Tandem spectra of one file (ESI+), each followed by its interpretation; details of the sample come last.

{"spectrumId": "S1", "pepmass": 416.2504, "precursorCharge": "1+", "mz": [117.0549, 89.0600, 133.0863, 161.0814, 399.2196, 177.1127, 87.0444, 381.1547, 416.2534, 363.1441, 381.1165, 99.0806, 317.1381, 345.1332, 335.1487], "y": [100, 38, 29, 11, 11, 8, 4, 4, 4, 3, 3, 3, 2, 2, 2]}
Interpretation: Small ions: 161.0814 C7H13O4+, 133.0863 C6H13O3+, 117.0549 C5H9O3+, 89.0600 C4H9O2+. Often a marker: 133.0863 (polyethylene glycol unit), 89.0600 (polyethylene glycol unit); isomers are possible. It comes off at 262 s.

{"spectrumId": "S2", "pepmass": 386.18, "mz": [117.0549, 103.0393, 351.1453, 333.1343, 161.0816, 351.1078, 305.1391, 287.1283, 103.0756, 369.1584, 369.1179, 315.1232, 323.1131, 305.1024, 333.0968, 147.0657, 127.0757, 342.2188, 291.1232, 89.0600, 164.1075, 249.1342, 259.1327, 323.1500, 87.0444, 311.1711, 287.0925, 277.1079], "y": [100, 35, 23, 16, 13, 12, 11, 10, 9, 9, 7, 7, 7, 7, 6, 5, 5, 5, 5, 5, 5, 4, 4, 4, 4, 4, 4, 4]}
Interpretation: Small ions: 161.0816 C7H13O4+, 147.0657 C6H11O4+, 127.0757 C7H11O2+, 117.0549 C5H9O3+, 103.0756 C5H11O2+, 103.0393 C4H7O3+, 89.0600 C4H9O2+. It comes off at 254 s.

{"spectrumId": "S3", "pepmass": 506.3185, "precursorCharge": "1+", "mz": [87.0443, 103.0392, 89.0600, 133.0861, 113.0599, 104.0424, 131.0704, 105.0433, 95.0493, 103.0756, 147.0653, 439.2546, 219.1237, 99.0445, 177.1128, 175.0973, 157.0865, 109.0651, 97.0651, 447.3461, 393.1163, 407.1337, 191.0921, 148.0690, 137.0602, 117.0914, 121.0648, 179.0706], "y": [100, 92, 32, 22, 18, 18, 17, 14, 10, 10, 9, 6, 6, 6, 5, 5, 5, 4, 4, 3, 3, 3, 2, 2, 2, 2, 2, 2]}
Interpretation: Small ions: 133.0861 C6H13O3+, 131.0704 C6H11O3+, 113.0599 C6H9O2+, 103.0756 C5H11O2+, 103.0392 C4H7O3+, 99.0445 C5H7O2+, 95.0493 C6H7O+, 89.0600 C4H9O2+, 87.0443 C4H7O2+. Often a marker: 133.0861 (polyethylene glycol unit), 89.0600 (polyethylene glycol unit); isomers are possible. It comes off at 253 s.

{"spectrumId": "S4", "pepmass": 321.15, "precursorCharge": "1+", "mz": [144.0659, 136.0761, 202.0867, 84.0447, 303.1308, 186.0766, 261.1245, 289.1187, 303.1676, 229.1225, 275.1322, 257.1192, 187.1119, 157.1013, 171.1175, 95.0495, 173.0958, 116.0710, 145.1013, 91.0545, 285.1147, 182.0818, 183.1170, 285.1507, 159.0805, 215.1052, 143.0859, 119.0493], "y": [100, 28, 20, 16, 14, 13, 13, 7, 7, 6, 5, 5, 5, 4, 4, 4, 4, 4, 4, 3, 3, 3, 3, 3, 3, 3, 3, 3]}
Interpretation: Small ions: 144.0659 C6H10NO3+, 136.0761 C8H10NO+, 84.0447 C4H6NO+. Often a marker: 136.0761 (tyrosine immonium), 84.0447 (glutamate or glutamine fragment); isomers are possible. It comes off at 252 s.

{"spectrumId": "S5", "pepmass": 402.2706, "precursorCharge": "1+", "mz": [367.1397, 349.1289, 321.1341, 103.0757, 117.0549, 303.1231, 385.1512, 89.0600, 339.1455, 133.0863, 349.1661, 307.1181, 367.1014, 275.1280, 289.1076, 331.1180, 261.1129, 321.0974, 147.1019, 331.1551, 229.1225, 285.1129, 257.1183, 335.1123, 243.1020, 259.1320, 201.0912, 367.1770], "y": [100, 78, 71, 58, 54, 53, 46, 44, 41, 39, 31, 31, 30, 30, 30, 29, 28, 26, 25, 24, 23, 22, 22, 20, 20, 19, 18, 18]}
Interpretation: Small ions: 147.1019 C7H15O3+, 133.0863 C6H13O3+, 117.0549 C5H9O3+, 103.0757 C5H11O2+, 89.0600 C4H9O2+. Often a marker: 133.0863 (polyethylene glycol unit), 89.0600 (polyethylene glycol unit); isomers are possible. It comes off at 256 s.

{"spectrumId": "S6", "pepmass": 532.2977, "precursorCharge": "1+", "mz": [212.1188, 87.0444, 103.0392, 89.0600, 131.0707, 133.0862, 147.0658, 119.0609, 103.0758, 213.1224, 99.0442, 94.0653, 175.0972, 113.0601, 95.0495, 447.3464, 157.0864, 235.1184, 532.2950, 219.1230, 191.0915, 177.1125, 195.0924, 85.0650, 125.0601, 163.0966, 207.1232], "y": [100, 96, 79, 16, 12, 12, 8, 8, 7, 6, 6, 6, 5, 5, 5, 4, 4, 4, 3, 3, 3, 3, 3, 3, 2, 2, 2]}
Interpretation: Small ions: 147.0658 C6H11O4+, 133.0862 C6H13O3+, 131.0707 C6H11O3+, 119.0609 C7H7N2+, 113.0601 C6H9O2+, 103.0758 C5H11O2+, 103.0392 C4H7O3+, 99.0442 C5H7O2+, 94.0653 C6H8N+, 89.0600 C4H9O2+, 87.0444 C4H7O2+. Often a marker: 89.0600 (polyethylene glycol unit); isomers are possible. It comes off at 247 s.

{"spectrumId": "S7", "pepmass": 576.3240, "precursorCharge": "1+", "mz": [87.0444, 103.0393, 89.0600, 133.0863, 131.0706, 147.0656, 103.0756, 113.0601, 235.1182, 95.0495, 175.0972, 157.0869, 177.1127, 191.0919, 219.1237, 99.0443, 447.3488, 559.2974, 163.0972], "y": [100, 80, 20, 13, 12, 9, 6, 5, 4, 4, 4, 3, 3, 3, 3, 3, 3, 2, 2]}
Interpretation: Small ions: 147.0656 C6H11O4+, 133.0863 C6H13O3+, 131.0706 C6H11O3+, 113.0601 C6H9O2+, 103.0756 C5H11O2+, 103.0393 C4H7O3+, 89.0600 C4H9O2+, 87.0444 C4H7O2+. Often a marker: 89.0600 (polyethylene glycol unit); isomers are possible. It comes off at 258 s.

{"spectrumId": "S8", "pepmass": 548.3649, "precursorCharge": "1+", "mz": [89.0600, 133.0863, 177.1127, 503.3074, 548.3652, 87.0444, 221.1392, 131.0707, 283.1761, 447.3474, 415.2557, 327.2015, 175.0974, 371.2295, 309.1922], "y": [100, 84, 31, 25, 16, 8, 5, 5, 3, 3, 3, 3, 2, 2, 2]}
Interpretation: Small ions: 133.0863 C6H13O3+, 89.0600 C4H9O2+, 87.0444 C4H7O2+. Often a marker: 133.0863 (polyethylene glycol unit), 89.0600 (polyethylene glycol unit); isomers are possible. It comes off at 257 s.

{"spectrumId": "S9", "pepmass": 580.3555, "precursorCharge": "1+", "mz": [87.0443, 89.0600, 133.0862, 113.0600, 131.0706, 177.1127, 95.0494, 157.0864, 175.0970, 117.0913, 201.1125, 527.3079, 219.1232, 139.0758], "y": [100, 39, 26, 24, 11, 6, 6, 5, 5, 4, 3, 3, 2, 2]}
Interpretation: Small ions: 157.0864 C8H13O3+, 133.0862 C6H13O3+, 131.0706 C6H11O3+, 113.0600 C6H9O2+, 95.0494 C6H7O+, 89.0600 C4H9O2+, 87.0443 C4H7O2+. Often a marker: 133.0862 (polyethylene glycol unit), 89.0600 (polyethylene glycol unit); isomers are possible. It comes off at 252 s.

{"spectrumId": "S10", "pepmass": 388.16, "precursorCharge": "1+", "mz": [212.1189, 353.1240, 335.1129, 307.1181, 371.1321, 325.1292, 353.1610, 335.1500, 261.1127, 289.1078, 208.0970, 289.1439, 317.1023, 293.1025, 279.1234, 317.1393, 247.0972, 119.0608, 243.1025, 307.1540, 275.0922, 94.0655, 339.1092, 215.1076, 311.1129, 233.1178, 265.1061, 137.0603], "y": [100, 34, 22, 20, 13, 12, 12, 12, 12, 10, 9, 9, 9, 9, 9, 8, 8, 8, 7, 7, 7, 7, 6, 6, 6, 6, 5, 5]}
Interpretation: Small ions: 137.0603 C8H9O2+, 119.0608 C7H7N2+, 94.0655 C6H8N+. It comes off at 248 s.

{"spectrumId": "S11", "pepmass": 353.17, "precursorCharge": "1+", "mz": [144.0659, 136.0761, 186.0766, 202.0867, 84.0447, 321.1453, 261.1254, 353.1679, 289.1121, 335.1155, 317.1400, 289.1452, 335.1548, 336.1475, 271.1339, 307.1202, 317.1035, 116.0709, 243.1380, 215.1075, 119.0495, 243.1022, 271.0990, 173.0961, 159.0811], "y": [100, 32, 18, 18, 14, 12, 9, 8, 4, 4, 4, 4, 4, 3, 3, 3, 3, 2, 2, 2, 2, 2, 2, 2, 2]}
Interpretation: Small ions: 144.0659 C6H10NO3+, 136.0761 C8H10NO+, 84.0447 C4H6NO+. Often a marker: 136.0761 (tyrosine immonium); isomers are possible. It comes off at 251 s.

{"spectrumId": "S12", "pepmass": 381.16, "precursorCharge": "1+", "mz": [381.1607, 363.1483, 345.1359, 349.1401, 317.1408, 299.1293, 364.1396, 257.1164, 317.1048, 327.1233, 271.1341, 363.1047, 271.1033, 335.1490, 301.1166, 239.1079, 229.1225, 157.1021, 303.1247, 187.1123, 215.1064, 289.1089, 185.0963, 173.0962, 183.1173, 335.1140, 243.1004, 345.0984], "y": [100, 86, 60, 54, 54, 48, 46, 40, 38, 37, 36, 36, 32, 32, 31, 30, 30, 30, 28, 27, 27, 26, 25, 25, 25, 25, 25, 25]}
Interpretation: Small ions: 157.1021 C12H13+. It comes off at 249 s.

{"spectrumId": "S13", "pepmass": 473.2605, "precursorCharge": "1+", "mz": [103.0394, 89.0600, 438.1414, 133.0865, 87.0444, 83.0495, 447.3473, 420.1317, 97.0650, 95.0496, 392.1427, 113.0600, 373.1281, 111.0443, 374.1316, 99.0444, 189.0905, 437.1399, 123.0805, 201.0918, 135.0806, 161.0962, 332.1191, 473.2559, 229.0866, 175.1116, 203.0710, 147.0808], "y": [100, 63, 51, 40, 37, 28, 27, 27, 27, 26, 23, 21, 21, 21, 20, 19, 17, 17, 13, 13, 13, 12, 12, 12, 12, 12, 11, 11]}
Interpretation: Small ions: 135.0806 C9H11O+, 133.0865 C6H13O3+, 123.0805 C8H11O+, 113.0600 C6H9O2+, 111.0443 C6H7O2+, 103.0394 C4H7O3+, 99.0444 C5H7O2+, 97.0650 C6H9O+, 95.0496 C6H7O+, 89.0600 C4H9O2+, 87.0444 C4H7O2+, 83.0495 C5H7O+. Often a marker: 133.0865 (polyethylene glycol unit), 89.0600 (polyethylene glycol unit); isomers are possible. It comes off at 251 s.

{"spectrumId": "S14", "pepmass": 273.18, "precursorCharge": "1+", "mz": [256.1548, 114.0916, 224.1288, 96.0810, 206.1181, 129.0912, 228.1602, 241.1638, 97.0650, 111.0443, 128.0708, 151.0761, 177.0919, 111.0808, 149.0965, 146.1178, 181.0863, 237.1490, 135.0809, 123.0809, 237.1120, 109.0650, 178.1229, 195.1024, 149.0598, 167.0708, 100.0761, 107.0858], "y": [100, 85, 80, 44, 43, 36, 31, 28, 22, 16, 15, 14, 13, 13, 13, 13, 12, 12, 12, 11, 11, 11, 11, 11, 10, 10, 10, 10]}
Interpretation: Small ions: 146.1178 C7H16NO2+, 129.0912 C7H13O2+, 128.0708 C6H10NO2+, 123.0809 C8H11O+, 114.0916 C6H12NO+, 111.0808 C7H11O+, 111.0443 C6H7O2+, 109.0650 C7H9O+, 107.0858 C8H11+, 100.0761 C5H10NO+, 97.0650 C6H9O+, 96.0810 C6H10N+. It comes off at 253 s.

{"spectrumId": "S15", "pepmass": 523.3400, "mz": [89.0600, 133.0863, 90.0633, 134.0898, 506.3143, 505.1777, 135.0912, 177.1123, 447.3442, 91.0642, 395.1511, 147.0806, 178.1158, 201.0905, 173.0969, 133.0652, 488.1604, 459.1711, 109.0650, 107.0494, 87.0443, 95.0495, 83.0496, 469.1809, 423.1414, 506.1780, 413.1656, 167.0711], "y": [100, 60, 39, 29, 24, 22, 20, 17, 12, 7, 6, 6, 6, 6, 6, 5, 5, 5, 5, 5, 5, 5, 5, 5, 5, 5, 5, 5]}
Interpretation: Small ions: 133.0863 C6H13O3+, 109.0650 C7H9O+, 107.0494 C7H7O+, 89.0600 C4H9O2+, 87.0443 C4H7O2+. Often a marker: 133.0863 (polyethylene glycol unit), 89.0600 (polyethylene glycol unit); isomers are possible. It comes off at 257 s.

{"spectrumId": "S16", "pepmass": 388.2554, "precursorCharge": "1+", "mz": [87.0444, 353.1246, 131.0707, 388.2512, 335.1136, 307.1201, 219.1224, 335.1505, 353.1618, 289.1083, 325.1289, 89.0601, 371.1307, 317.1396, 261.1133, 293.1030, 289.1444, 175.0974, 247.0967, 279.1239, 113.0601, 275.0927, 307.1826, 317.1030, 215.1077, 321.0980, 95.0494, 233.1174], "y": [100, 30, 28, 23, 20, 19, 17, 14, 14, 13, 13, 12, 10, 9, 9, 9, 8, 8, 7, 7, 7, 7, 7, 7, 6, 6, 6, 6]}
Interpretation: Small ions: 131.0707 C6H11O3+, 113.0601 C6H9O2+, 95.0494 C6H7O+, 89.0601 C4H9O2+, 87.0444 C4H7O2+. It comes off at 259 s.

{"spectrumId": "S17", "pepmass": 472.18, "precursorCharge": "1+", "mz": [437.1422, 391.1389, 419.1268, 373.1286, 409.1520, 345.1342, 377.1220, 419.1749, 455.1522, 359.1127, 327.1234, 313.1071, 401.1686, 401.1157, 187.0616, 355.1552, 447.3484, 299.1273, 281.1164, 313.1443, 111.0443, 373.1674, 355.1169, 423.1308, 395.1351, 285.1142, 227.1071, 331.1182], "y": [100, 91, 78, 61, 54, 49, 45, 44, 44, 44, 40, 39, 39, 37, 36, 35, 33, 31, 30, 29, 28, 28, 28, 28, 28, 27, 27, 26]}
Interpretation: Small ions: 111.0443 C6H7O2+. It comes off at 261 s.

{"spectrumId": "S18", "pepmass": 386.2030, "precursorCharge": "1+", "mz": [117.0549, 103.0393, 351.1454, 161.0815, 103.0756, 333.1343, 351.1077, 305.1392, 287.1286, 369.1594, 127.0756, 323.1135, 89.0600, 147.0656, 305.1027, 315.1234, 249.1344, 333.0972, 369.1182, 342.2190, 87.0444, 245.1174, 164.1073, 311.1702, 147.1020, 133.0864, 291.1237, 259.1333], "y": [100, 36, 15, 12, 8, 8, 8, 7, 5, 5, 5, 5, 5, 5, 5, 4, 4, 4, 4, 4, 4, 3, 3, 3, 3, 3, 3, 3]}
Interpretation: Small ions: 161.0815 C7H13O4+, 117.0549 C5H9O3+, 103.0756 C5H11O2+, 103.0393 C4H7O3+. It comes off at 254 s.

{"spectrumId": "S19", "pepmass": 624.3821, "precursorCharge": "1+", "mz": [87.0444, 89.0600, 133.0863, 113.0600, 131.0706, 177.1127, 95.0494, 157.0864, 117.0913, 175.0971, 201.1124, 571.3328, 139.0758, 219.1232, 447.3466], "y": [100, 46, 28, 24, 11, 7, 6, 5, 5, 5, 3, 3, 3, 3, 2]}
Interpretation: Small ions: 157.0864 C8H13O3+, 133.0863 C6H13O3+, 131.0706 C6H11O3+, 113.0600 C6H9O2+, 95.0494 C6H7O+, 89.0600 C4H9O2+, 87.0444 C4H7O2+. Often a marker: 133.0863 (polyethylene glycol unit), 89.0600 (polyethylene glycol unit); isomers are possible. It comes off at 263 s.

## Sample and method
Source given for the study: environmental samples
MS platform: Q Exactive
Study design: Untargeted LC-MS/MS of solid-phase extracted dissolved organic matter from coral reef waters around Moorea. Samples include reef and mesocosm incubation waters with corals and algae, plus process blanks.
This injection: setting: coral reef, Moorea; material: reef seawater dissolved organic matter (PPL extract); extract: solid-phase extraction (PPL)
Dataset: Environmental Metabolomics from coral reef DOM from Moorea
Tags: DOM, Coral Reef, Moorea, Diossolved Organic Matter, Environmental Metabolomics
